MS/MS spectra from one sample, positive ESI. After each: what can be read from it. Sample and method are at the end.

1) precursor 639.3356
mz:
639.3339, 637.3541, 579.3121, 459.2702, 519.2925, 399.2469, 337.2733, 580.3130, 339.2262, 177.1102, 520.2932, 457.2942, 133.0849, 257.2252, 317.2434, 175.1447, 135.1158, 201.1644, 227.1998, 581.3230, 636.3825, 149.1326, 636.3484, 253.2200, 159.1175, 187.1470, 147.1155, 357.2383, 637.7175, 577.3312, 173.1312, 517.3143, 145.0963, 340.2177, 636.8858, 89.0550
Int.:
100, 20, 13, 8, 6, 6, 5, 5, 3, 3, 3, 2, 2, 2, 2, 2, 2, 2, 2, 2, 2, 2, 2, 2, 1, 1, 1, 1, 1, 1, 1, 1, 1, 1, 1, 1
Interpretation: Tentative composition C31H52NaO12+. A better scan would help confirm this. Retention 6.5 min.

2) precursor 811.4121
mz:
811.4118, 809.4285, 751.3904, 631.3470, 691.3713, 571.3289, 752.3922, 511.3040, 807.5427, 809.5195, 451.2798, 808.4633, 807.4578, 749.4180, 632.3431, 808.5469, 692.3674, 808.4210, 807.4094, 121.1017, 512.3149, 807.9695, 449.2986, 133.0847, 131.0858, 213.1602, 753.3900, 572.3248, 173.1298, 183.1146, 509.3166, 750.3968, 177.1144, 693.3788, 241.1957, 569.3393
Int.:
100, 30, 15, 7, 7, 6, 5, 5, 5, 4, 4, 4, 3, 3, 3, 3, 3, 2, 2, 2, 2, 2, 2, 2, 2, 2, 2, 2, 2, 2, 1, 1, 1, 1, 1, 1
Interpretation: Tentative composition C39H64NaO16+. A better scan would help confirm this. Retention 6.5 min.

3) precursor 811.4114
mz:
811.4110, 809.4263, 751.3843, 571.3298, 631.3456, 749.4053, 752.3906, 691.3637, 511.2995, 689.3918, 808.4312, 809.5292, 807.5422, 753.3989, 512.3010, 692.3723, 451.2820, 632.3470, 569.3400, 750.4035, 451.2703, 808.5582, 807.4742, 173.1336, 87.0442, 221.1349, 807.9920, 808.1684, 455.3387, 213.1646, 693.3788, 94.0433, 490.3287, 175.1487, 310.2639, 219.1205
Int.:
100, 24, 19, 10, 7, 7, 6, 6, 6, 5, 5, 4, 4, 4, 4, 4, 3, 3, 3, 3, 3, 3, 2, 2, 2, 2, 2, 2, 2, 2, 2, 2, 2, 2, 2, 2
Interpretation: Tentative composition C39H64NaO16+. A better scan would help confirm this. Retention 6.5 min.

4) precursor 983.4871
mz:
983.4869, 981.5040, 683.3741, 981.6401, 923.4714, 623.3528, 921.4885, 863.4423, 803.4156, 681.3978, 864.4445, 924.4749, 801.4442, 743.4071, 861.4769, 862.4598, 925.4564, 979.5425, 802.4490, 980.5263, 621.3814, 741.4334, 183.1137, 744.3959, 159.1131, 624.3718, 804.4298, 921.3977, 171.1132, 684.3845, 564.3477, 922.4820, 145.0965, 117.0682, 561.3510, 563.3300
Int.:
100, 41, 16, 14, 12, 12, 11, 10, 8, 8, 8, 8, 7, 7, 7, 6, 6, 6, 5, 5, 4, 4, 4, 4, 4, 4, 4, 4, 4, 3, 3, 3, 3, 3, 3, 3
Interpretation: Tentative composition C47H76NaO20+. A better scan would help confirm this. Retention 6.6 min.

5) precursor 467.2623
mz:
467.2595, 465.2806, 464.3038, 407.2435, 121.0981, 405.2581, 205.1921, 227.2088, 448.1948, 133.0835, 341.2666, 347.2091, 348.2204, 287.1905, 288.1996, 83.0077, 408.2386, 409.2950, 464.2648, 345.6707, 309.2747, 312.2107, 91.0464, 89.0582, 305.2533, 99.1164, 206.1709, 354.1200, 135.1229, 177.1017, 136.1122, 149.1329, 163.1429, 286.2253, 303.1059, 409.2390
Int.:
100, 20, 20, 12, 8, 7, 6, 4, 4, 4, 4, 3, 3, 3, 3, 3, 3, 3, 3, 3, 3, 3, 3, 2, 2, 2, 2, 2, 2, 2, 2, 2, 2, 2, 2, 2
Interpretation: Tentative composition C23H40NaO8+. A better scan would help confirm this. Retention 6.6 min.

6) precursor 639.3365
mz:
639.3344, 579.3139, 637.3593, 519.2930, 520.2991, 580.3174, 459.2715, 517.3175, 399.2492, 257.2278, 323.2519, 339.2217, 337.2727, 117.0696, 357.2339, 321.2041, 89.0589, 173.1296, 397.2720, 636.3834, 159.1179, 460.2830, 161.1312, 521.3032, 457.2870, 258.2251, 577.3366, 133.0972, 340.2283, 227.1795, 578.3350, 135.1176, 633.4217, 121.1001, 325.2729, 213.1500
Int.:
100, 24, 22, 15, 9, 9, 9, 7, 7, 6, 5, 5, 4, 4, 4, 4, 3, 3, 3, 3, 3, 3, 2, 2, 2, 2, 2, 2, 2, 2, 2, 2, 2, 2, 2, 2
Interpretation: Tentative composition C31H52NaO12+. A better scan would help confirm this. Retention 6.5 min.

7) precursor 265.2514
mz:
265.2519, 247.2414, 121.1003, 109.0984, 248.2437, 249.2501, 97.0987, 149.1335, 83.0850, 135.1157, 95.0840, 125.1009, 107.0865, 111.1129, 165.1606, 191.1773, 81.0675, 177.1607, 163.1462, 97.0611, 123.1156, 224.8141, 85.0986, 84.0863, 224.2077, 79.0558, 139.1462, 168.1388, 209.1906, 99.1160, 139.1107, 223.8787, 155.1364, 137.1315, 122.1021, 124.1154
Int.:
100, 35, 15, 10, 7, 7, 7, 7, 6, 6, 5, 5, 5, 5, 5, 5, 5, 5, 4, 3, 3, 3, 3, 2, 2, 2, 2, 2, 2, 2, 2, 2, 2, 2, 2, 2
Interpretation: Composition C18H33O+; not identified further. Retention 6.5 min.

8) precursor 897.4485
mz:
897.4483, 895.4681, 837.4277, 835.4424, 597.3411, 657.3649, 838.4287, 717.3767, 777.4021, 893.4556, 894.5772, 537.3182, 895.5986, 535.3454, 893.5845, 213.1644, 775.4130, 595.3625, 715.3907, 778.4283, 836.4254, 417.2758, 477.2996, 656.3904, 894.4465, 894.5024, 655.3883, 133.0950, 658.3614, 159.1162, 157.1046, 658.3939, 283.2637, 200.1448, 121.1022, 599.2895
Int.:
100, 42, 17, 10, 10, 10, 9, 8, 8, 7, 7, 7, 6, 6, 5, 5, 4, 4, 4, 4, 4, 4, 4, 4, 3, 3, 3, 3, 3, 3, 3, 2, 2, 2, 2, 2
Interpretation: Tentative composition C43H70NaO18+. A better scan would help confirm this. Retention 6.5 min.

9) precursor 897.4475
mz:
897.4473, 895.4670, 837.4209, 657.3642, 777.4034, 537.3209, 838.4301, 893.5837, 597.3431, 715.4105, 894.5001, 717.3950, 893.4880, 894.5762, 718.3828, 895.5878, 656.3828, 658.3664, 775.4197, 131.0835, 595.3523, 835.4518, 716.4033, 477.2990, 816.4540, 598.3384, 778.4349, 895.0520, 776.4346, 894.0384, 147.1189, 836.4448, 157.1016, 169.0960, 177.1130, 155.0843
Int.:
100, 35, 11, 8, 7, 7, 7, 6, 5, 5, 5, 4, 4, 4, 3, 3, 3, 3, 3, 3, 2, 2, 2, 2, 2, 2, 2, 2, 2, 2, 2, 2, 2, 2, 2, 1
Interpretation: Tentative composition C43H70NaO18+. A better scan would help confirm this. Retention 6.6 min.

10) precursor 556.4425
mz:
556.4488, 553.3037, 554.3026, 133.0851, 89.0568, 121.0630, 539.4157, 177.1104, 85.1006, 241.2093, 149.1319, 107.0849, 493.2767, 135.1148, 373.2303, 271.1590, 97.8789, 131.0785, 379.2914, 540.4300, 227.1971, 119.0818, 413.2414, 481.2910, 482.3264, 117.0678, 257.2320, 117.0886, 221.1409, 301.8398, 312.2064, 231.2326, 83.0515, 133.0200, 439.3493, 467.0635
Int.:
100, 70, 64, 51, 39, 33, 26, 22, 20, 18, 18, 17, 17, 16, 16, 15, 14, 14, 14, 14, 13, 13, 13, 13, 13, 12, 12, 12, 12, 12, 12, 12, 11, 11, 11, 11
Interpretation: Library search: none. No confident formula. Mass differences fit NH3 to 539.4157. Small ions: 149.1319 C11H17+, 107.0849 C8H11+, 85.1006 C6H13+. Retention 6.6 min.

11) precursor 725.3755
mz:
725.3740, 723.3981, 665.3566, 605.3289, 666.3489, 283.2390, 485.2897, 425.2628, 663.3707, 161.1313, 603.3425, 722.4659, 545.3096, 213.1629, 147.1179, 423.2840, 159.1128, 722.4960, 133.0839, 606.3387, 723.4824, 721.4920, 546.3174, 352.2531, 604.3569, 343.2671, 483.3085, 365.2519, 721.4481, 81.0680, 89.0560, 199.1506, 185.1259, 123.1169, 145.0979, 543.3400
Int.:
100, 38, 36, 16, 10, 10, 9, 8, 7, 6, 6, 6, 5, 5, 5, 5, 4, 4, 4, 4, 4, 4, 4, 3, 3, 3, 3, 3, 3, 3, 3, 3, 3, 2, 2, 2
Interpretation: Tentative composition C35H58NaO14+. A better scan would help confirm this. Retention 6.6 min.

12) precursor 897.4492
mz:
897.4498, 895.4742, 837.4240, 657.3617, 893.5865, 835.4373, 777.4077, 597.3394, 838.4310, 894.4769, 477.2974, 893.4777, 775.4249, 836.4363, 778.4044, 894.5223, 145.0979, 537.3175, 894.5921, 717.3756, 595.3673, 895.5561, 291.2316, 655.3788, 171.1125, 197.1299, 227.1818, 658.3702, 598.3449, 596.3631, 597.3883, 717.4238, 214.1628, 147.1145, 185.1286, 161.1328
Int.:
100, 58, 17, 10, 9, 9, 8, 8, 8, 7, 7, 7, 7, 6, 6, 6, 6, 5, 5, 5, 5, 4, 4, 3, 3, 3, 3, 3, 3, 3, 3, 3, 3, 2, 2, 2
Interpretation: Tentative composition C43H70NaO18+. A better scan would help confirm this. Retention 6.5 min.

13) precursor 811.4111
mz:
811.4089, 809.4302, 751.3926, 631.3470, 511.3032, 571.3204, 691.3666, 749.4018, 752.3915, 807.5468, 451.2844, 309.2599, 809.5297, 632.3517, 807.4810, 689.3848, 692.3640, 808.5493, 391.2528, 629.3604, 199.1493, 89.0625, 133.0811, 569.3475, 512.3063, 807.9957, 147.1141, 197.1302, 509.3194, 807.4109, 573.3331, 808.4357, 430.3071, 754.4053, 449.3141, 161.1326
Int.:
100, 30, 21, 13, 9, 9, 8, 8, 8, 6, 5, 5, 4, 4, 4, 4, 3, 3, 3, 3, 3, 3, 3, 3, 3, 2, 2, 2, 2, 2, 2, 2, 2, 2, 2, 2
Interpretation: Tentative composition C39H64NaO16+. A better scan would help confirm this. Retention 6.5 min.

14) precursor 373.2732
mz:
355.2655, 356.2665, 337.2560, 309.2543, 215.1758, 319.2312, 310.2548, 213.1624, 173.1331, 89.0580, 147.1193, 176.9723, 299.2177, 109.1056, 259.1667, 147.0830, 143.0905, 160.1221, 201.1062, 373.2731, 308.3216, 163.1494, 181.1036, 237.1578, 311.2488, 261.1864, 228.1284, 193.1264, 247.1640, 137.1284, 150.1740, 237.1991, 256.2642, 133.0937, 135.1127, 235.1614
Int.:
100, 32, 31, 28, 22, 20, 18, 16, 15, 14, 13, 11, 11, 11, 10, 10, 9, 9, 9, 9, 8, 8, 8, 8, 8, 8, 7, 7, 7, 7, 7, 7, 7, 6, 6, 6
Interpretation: Composition C24H37O3+; not identified further. A better scan would help confirm this. Some main peaks are unassigned, so the spectrum may be mixed. Retention 6.6 min.

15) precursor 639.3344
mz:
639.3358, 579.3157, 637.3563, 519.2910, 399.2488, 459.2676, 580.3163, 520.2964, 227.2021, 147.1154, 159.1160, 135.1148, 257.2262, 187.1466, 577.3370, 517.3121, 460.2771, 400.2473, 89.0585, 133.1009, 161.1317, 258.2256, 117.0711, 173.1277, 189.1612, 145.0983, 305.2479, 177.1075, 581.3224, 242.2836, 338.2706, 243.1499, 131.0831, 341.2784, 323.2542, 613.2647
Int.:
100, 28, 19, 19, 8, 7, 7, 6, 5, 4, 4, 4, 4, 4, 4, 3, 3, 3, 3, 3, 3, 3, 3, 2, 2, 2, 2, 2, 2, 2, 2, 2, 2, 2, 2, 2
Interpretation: Tentative composition C31H52NaO12+. A better scan would help confirm this. Retention 6.6 min.

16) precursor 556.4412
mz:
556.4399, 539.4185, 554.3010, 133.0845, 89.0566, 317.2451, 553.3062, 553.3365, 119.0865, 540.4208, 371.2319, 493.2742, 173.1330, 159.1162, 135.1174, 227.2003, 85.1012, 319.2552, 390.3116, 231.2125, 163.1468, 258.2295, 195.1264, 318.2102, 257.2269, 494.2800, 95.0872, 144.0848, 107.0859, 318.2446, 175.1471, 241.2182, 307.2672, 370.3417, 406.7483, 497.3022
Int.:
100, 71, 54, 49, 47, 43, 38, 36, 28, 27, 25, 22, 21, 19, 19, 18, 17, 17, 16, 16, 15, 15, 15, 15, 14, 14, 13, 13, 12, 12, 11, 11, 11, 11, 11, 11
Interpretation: Main product ions: 227.2003 C14H27O2+, 173.1330 C13H17+, 159.1162 C12H15+, 135.1174 C10H15+. Likely formula C28H58O9 ([M+NH4]+, ion C28H62NO9+). Retention 6.6 min.

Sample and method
Organism: Homo sapiens
Acquired on: maXis
Study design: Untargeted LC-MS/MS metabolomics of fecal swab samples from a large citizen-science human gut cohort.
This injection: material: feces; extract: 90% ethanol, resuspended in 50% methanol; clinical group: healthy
Study: AmericanGut3K dataset
Tags: Fecal
